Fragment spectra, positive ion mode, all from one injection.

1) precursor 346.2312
86.0959 82 C5H12N+
116.0680 12
120.0639 7
199.1791 100 C11H23N2O+ (loss of C5H9NO4)
200.1395 11
200.1834 7
227.1722 30
317.0781 8
335.0894 17
344.1723 7
Annotation: Ion formula probably C16H32N3O5+. This scan alone may not settle the call. (p = 0.69). It comes off at 97 s.

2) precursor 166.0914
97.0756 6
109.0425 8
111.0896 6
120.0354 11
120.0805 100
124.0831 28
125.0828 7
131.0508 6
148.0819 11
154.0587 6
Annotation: No confident match or formula. It comes off at 436 s.

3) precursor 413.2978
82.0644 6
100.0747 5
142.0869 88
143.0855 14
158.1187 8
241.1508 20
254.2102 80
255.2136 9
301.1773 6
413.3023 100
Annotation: Fragments with one fitting formula: 143.0855 C11H11+, 82.0644 C5H8N+. It comes off at 209 s.

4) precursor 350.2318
117.0562 15 C8H7N+•
130.0626 11
132.0802 88 C9H10N+
174.0897 8 C11H12NO+ (loss of C9H20O3)
178.0849 33 C10H12NO2+ (loss of C10H20O2)
192.0998 39
193.1027 10
238.1060 100 C12H16NO4+ (loss of C8H16)
304.2295 20
350.2327 69 C20H32NO4+ precursor
Annotation: The ion is C20H32NO4+. This scan alone may not settle the call. (p = 0.95). It comes off at 206 s.

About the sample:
Organism listed for the study: Escherichia coli
MS platform: maXis 4G
Sample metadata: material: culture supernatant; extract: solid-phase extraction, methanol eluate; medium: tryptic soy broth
Project: AMG Bloom Attack
MassIVE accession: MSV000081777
